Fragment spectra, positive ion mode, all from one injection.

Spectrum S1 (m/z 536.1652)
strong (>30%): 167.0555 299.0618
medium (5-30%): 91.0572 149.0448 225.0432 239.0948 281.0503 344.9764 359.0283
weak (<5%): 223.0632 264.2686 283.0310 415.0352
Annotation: Reads as siloxane background ion. Eluted at 24.1 min.

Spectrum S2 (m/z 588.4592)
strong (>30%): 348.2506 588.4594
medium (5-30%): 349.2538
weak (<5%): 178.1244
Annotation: Ion C34H63NNaO5+, likely [M+Na]+ of C34H63NO5; structure open. Likely class: Carboxylic acids and derivatives. A better scan would help confirm this. Eluted at 24.2 min.
Possible structures for C34H63NO5 [M+Na]+ (probability): CC(C)CCCCCCCC=CCCC(=O)OC(CCCCCCCCCCCC(C)C)CC(=O)NCC(=O)O, p=0.28; CCCCCC=CCCCCCCCC(=O)OC(CCCCCCCC)CCCCCCCC(=O)NCC(=O)O, p=0.13; 2-[9-[(Z)-tetradec-9-enoyl]oxyoctadecanoylamino]acetic acid, CCCCC=CCCCCCCCC(=O)OC(CCCCCCCCC)CCCCCCCC(=O)NCC(=O)O, p=0.03; something else, p=0.56
Peak assignments: 588.4594 = precursor; 348.2506 = C19H35NNaO3+

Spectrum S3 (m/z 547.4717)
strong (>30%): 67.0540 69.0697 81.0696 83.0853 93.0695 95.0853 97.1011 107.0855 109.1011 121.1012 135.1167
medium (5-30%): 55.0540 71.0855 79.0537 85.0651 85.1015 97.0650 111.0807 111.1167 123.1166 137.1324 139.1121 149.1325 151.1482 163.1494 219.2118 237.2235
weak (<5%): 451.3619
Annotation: Best ion formula, uncertain: C35H63O4+. Eluted at 24.3 min.
Peak assignments: 151.1482 = C11H19+; 149.1325 = C11H17+; 139.1121 = C9H15O+; 137.1324 = C10H17+; 135.1167 = C10H15+; 123.1166 = C9H15+; 121.1012 = C9H13+; 111.1167 = C8H15+; 111.0807 = C7H11O+; 109.1011 = C8H13+; 107.0855 = C8H11+; 97.1011 = C7H13+; 97.0650 = C6H9O+; 95.0853 = C7H11+; 93.0695 = C7H9+; 85.1015 = C6H13+; 85.0651 = C5H9O+; 83.0853 = C6H11+; 81.0696 = C6H9+; 79.0537 = C6H7+; 71.0855 = C5H11+; 69.0697 = C5H9+; 67.0540 = C5H7+; 55.0540 = C4H7+

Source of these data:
Source given for the study: environmental samples
Acquired on: Q Exactive
Study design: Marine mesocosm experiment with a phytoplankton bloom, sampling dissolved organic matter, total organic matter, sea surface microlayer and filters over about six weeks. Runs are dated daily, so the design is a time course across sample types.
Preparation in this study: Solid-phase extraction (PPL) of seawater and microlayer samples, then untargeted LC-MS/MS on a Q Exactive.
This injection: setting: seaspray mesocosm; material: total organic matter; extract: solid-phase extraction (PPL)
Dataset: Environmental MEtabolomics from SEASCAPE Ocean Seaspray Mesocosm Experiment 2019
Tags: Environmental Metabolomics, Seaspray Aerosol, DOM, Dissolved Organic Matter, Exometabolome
